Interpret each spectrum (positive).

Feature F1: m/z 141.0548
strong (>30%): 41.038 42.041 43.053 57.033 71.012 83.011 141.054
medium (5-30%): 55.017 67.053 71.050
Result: C7H9O3+; most likely C7H8O3 as [M+H]+. No structure assigned. Confidence 0.77. RT 2.7 min.
Structure candidates for C7H8O3 [M+H]+, most likely first: Ethyl maltol, CCc1occc(=O)c1O 0.13; 1-(3-hydroxyfuran-2-yl)propan-1-one, CCC(=O)c1occc1O 0.05; 1-(1,4-dioxin-2-yl)propan-1-one, CCC(=O)C1=COC=CO1 0.04; 3-prop-2-enoxy-3H-furan-2-one, C=CCOC1C=COC1=O 0.04; none of these 0.74
Assigned peaks: 41.038 = C3H5+ (loss of C4H4O3); 43.053 = C3H7+ (loss of C4H2O3); 55.017 = C3H3O+ (loss of C4H6O2); 57.033 = C3H5O+ (loss of C4H4O2); 67.053 = C5H7+ (loss of C2H2O3); 71.012 = C3H3O2+ (loss of C4H6O); 141.054 = C7H9O3+ (precursor)

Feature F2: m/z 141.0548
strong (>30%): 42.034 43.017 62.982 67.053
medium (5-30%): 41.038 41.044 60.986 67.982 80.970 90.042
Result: C7H9O3+; most likely C7H8O3 as [M+H]+. No structure assigned. Confidence 0.82. RT 2.7 min.
Assigned peaks: 41.038 = C3H5+ (loss of C4H4O3); 43.017 = C2H3O+ (loss of C5H6O2); 67.053 = C5H7+ (loss of C2H2O3)

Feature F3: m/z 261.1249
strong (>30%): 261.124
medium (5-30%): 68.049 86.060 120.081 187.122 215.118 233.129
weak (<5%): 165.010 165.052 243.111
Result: Likely cyclo(-L-Phe-D-6-Hyp), O=C1C(Cc2ccccc2)N=C(O)C2(O)CCCN12 or a close isomer (C14H16N2O3, [M+H]+). Likely class: Carboxylic acids and derivatives. Confidence 0.72. RT 2.7 min.
Structure candidates for C14H16N2O3 [M+H]+, most likely first: cyclo(Phe-4-Hyp), O=C1C(Cc2ccccc2)N=C(O)C2CC(O)CN12 0.30; cyclo(-L-Phe-D-6-Hyp), O=C1C(Cc2ccccc2)N=C(O)C2(O)CCCN12 0.22; O=C1NC(Cc2ccccc2)C(=O)N2CCC(O)C12 0.08; 3S-hydroxylcyclo(S-Pro-S-Phe), O=C1NC(Cc2ccccc2)C(=O)N2C(O)CCC12 0.06; none of these 0.34
Assigned peaks: 68.049 = C4H6N+ (loss of C10H11NO3); 86.060 = C4H8NO+ (loss of C10H9NO2); 120.081 = C8H10N+ (loss of C6H7NO3); 187.122 = C12H15N2+ (loss of C2H2O3); 215.118 = C13H15N2O+ (loss of CH2O2); 233.129 = C13H17N2O2+ (loss of CO); 243.111 = C14H15N2O2+ (loss of H2O); 261.124 = C14H17N2O3+ (precursor)

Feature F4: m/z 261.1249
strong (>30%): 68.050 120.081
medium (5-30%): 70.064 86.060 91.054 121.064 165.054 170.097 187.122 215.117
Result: Likely cyclo(-L-Phe-D-6-Hyp), O=C1C(Cc2ccccc2)N=C(O)C2(O)CCCN12 or a close isomer (C14H16N2O3, [M+H]+). Confidence 0.71. RT 2.7 min.
Structure candidates for C14H16N2O3 [M+H]+, most likely first: cyclo(Phe-4-Hyp), O=C1C(Cc2ccccc2)N=C(O)C2CC(O)CN12 0.30; cyclo(-L-Phe-D-6-Hyp), O=C1C(Cc2ccccc2)N=C(O)C2(O)CCCN12 0.22; O=C1NC(Cc2ccccc2)C(=O)N2CCC(O)C12 0.08; 3S-hydroxylcyclo(S-Pro-S-Phe), O=C1NC(Cc2ccccc2)C(=O)N2C(O)CCC12 0.06; none of these 0.34
Assigned peaks: 68.050 = C4H6N+ (loss of C10H11NO3); 70.064 = C4H8N+ (loss of C10H9NO3); 86.060 = C4H8NO+ (loss of C10H9NO2); 91.054 = C7H7+ (loss of C7H10N2O3); 120.081 = C8H10N+ (loss of C6H7NO3); 121.064 = C8H9O+ (loss of C6H8N2O2); 165.054 = C9H9O3+ (loss of C5H8N2); 187.122 = C12H15N2+ (loss of C2H2O3); 215.117 = C13H15N2O+ (loss of CH2O2)

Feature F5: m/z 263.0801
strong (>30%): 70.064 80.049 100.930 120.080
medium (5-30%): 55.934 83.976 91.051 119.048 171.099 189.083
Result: Best ion formula, uncertain: C14H12N2NaO2+. Another ion of the same compound would help confirm this. RT 2.7 min.

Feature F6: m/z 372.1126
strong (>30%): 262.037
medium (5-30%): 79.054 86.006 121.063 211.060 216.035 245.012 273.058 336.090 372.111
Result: C16H22NO7S+; most likely C16H21NO7S as [M+H]+. No structure assigned. This scan alone may not settle the call. Confidence 0.79. RT 2.7 min.
Assigned peaks: 79.054 = C6H7+; 86.006 = C3H4NS+; 211.060 = C10H11O5+ (loss of C6H11NO2S); 245.012 = C9H9O6S+ (loss of C7H13NO); 262.037 = C9H12NO6S+ (loss of C7H10O); 273.058 = C15H13O3S+ (loss of CH9NO4); 336.090 = C16H18NO5S+ (loss of 2 H2O); 372.111 = C16H22NO7S+ (precursor)

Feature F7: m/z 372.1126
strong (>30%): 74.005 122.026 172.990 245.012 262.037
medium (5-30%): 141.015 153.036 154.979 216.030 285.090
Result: C16H22NO7S+; most likely C16H21NO7S as [M+H]+. No structure assigned. Confidence 0.80. RT 2.7 min.
Assigned peaks: 74.005 = C2H4NS+; 122.026 = C3H8NO2S+; 153.036 = C8H9OS+; 172.990 = C6H5O4S+ (loss of C10H17NO3); 216.030 = C8H10NO4S+ (loss of C8H12O3); 245.012 = C9H9O6S+ (loss of C7H13NO); 262.037 = C9H12NO6S+ (loss of C7H10O)

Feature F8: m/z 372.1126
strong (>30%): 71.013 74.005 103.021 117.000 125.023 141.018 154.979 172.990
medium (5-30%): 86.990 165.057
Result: C16H22NO7S+; most likely C16H21NO7S as [M+H]+. No structure assigned. This scan alone may not settle the call. Confidence 0.79. RT 2.7 min.
Assigned peaks: 71.013 = C3H3O2+; 74.005 = C2H4NS+; 86.990 = C3H3OS+; 103.021 = C4H7OS+; 117.000 = C4H5O2S+; 125.023 = C6H5O3+; 141.018 = C6H5O4+; 165.057 = C6H13O3S+; 172.990 = C6H5O4S+ (loss of C10H17NO3)

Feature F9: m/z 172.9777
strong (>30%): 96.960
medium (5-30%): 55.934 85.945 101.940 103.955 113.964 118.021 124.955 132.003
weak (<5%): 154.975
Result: Likely inorganic or metal-containing ion. Confidence 0.80. RT 2.7 min.

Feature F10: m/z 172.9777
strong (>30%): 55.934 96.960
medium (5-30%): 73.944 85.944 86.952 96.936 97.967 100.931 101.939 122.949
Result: Likely inorganic or metal-containing ion. Confidence 0.80. RT 2.7 min.

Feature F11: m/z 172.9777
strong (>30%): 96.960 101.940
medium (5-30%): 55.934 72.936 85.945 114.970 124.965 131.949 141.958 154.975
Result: Likely inorganic or metal-containing ion. Confidence 0.80. RT 2.7 min.

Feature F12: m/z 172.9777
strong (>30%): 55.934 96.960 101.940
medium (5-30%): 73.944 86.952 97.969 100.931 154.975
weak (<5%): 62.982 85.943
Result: Likely inorganic or metal-containing ion. Confidence 0.80. RT 2.7 min.

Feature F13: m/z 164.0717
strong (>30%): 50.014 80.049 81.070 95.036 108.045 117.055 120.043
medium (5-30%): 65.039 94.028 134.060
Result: C9H10NO2+; most likely C9H9NO2 as [M+H]+. No structure assigned. Confidence 0.75. RT 2.7 min.
Assigned peaks: 50.014 = C4H2+•; 65.039 = C5H5+ (loss of C4H5NO2); 80.049 = C5H6N+ (loss of C4H4O2); 81.070 = C6H9+ (loss of C3HNO2); 94.028 = C5H4NO+ (loss of C4H6O); 95.036 = C5H5NO+•; 108.045 = C6H6NO+ (loss of C3H4O); 134.060 = C8H8NO+ (loss of CH2O)

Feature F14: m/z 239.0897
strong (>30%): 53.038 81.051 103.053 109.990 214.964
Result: Best ion formula, uncertain: C10H16NaO5+. This scan alone may not settle the call. Much of the strong signal is not assigned to this ion. RT 2.8 min.

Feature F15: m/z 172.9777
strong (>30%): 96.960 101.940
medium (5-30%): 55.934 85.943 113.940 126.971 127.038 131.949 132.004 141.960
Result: Likely inorganic or metal-containing ion. Confidence 0.80. RT 2.8 min.

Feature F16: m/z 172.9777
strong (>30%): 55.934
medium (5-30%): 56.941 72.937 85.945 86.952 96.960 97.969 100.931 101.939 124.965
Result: Likely inorganic or metal-containing ion. Confidence 0.80. RT 2.8 min.

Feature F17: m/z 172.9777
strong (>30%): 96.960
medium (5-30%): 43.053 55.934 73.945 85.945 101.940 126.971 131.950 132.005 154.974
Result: Likely inorganic or metal-containing ion. Confidence 0.80. RT 2.8 min.

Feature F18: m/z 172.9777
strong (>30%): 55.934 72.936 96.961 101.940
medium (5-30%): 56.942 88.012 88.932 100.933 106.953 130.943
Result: Likely inorganic or metal-containing ion. Confidence 0.80. RT 2.8 min.

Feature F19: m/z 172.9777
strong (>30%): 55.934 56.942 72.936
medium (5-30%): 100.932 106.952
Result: Likely inorganic or metal-containing ion. Confidence 0.80. RT 2.8 min.

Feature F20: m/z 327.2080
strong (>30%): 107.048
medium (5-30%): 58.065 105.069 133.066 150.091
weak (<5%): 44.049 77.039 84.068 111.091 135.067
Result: [M+H]+ of C20H26N2O2; best candidate, uncertain: CN1CC(Cc2ccc(O)cc2)N(C)CC1Cc1ccc(O)cc1. Confidence 0.64. RT 2.8 min.
Structure candidates for C20H26N2O2 [M+H]+, most likely first: CN1CC(Cc2ccc(O)cc2)N(C)CC1Cc1ccc(O)cc1 0.64; none of these 0.36
Assigned peaks: 58.065 = C3H8N+; 105.069 = C8H9+; 107.048 = C7H7O+; 111.091 = C6H11N2+; 150.091 = C9H12NO+ (loss of C11H15NO)

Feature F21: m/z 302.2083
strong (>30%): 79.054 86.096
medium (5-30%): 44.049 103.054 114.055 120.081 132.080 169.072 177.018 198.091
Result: C14H28N3O4+; most likely C14H27N3O4 as [M+H]+. No structure assigned. This scan alone may not settle the call. Confidence 0.89. RT 2.9 min.
Structure candidates for C14H27N3O4 [M+H]+, most likely first: Gly-Ile-Ile, CCC(C)C(NC(=O)C(NC(=O)CN)C(C)CC)C(=O)O 0.11; none of these 0.89
Assigned peaks: 44.049 = C2H6N+; 79.054 = C6H7+; 86.096 = C5H12N+; 103.054 = C8H7+ (loss of C6H21N3O4); 114.055 = C5H8NO2+ (loss of C9H20N2O2); 120.081 = C8H10N+ (loss of C6H18N2O4); 132.080 = C9H10N+ (loss of C5H18N2O4); 169.072 = C8H11NO3+•

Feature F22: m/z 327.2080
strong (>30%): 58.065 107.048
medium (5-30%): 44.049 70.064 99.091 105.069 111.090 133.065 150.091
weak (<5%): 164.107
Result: [M+H]+ of C20H26N2O2; best candidate, uncertain: CN1CC(Cc2ccc(O)cc2)N(C)CC1Cc1ccc(O)cc1. Confidence 0.64. RT 2.9 min.
Structure candidates for C20H26N2O2 [M+H]+, most likely first: CN1CC(Cc2ccc(O)cc2)N(C)CC1Cc1ccc(O)cc1 0.64; none of these 0.36
Assigned peaks: 44.049 = C2H6N+; 58.065 = C3H8N+; 70.064 = C4H8N+; 99.091 = C5H11N2+; 105.069 = C8H9+; 107.048 = C7H7O+; 111.090 = C6H11N2+; 133.065 = C9H9O+ (loss of C11H18N2O); 150.091 = C9H12NO+ (loss of C11H15NO)

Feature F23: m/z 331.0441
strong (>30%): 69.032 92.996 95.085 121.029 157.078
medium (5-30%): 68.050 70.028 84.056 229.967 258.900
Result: Ion formula C14H12NaO8+; adduct and structure open. Another ion of the same compound would help confirm this. RT 2.9 min.

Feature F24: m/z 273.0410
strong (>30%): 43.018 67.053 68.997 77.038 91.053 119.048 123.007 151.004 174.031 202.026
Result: Ion formula C14H9O6+; adduct and structure open. Possibly formed in the source. RT 3.0 min.

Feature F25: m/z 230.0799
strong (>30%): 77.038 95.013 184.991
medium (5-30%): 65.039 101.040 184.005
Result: [M+Na]+ of C11H13NO3; best candidate, uncertain: Toloxatone, Cc1cccc(N2CC(CO)OC2=O)c1. This scan alone may not settle the call. Confidence 0.51. RT 3.0 min.
Structure candidates for C11H13NO3 [M+Na]+, most likely first: Toloxatone, Cc1cccc(N2CC(CO)OC2=O)c1 0.51; none of these 0.49
Assigned peaks: 65.039 = C5H5+ (loss of C6H8NNaO3); 77.038 = C6H5+ (loss of C5H8NNaO3); 95.013 = C5H3O2+ (loss of C6H10NNaO)

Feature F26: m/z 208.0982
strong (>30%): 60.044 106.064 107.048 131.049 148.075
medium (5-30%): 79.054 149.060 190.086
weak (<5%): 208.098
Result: [M+H]+ of C11H13NO3; best candidate, uncertain: 3-acetamido-3-phenylpropanoic acid, CC(=O)NC(CC(=O)O)c1ccccc1. Confidence 0.63. RT 3.0 min.
Structure candidates for C11H13NO3 [M+H]+, most likely first: 3-acetamido-3-phenylpropanoic acid, CC(=O)NC(CC(=O)O)c1ccccc1 0.63; none of these 0.37
Assigned peaks: 60.044 = C2H6NO+ (loss of C9H8O2); 79.054 = C6H7+ (loss of C5H7NO3); 106.064 = C7H8N+ (loss of C4H6O3); 107.048 = C7H7O+ (loss of C4H7NO2); 131.049 = C9H7O+ (loss of C2H7NO2); 148.075 = C9H10NO+ (loss of C2H4O2); 149.060 = C9H9O2+ (loss of C2H5NO); 190.086 = C11H12NO2+ (loss of H2O); 208.098 = C11H14NO3+ (precursor)

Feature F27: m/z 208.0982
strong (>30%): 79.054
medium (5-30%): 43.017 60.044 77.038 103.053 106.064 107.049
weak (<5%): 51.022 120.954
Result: [M+H]+ of C11H13NO3; best candidate, uncertain: 3-acetamido-3-phenylpropanoic acid, CC(=O)NC(CC(=O)O)c1ccccc1. Likely class: Phenylpropanoic acids. Confidence 0.61. RT 3.0 min.
Structure candidates for C11H13NO3 [M+H]+, most likely first: 3-acetamido-3-phenylpropanoic acid, CC(=O)NC(CC(=O)O)c1ccccc1 0.61; none of these 0.39
Assigned peaks: 43.017 = C2H3O+ (loss of C9H11NO2); 60.044 = C2H6NO+ (loss of C9H8O2); 77.038 = C6H5+ (loss of C5H9NO3); 79.054 = C6H7+ (loss of C5H7NO3); 103.053 = C8H7+ (loss of C3H7NO3); 106.064 = C7H8N+ (loss of C4H6O3); 107.049 = C7H7O+ (loss of C4H7NO2)

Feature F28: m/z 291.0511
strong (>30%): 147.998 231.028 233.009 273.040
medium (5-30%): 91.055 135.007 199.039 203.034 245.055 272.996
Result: Best ion formula, uncertain: C14H11O7+. Confidence 0.80. RT 3.0 min.
Structure candidates for C14H10O7 [M+H]+, most likely first: Penialidin C, CC1=Cc2oc3c(C(=O)O)c(O)c(O)cc3c(=O)c2CO1 0.13; none of these 0.87
Assigned peaks: 199.039 = C12H7O3+ (loss of C2H4O4); 203.034 = C11H7O4+ (loss of C3H4O3); 231.028 = C12H7O5+ (loss of C2H4O2); 273.040 = C14H9O6+ (loss of H2O)

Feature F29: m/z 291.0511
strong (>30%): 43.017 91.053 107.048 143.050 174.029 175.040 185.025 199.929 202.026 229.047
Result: Ion formula C14H11O7+; adduct and structure open. This scan alone may not settle the call. RT 3.0 min.

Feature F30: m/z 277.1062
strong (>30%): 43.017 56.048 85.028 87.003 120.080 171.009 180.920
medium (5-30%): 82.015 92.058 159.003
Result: Fragments with one fitting formula: 120.080 C8H10N+, 85.028 C4H5O2+, 43.017 C2H3O+. Commonly read as 120.080 (phenylalanine immonium), though other structures fit. RT 3.0 min.

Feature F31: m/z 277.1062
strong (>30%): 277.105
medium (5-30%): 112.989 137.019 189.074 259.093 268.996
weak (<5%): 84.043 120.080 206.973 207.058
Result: Losses from the precursor: H2O to 259.093. Fragments with one fitting formula: 120.080 C8H10N+. Commonly read as 120.080 (phenylalanine immonium), though other structures fit. RT 3.1 min.

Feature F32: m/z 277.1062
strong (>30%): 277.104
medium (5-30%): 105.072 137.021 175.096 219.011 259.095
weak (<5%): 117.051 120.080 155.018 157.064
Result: Fragments with one fitting formula: 120.080 C8H10N+. Commonly read as 120.080 (phenylalanine immonium), though other structures fit. RT 3.2 min.

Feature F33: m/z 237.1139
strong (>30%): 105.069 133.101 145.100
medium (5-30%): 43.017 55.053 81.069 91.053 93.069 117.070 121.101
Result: C13H17O4+; most likely C13H16O4 as [M+H]+. No structure assigned. Confidence 0.72. RT 3.2 min.
Assigned peaks: 43.017 = C2H3O+ (loss of C11H14O3); 55.053 = C4H7+ (loss of C9H10O4); 81.069 = C6H9+ (loss of C7H8O4); 91.053 = C7H7+ (loss of C6H10O4); 93.069 = C7H9+ (loss of C6H8O4); 105.069 = C8H9+ (loss of C5H8O4); 117.070 = C9H9+ (loss of C4H8O4); 121.101 = C9H13+ (loss of C4H4O4); 133.101 = C10H13+ (loss of C3H4O4); 145.100 = C11H13+ (loss of C2H4O4)

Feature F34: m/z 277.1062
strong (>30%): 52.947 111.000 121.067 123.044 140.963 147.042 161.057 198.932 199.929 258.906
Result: Best ion formula, uncertain: C15H17O5+. This scan alone may not settle the call. Much of the strong signal is not assigned to this ion. RT 3.2 min.

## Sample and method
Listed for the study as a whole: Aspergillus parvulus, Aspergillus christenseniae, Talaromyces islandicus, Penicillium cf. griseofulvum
Acquired on: 6545 Q-TOF LC/MS
Project: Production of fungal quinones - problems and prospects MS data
